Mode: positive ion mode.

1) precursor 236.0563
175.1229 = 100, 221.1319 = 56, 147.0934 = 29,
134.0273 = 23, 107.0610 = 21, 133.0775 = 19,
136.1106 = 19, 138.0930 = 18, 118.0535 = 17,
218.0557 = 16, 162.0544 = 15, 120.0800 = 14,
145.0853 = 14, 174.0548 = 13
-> Tentative composition C11H10NO5+. This ion alone may not settle the call. Much of the strong signal is not assigned to this ion. tR 162 s.

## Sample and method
Sample origin: Homo sapiens
Mass spectrometer: maXis
Study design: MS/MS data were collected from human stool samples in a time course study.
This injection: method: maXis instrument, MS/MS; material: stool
Project: Human Stool Study from Human Stool
Tags: Human, Time Course, Stool
Repository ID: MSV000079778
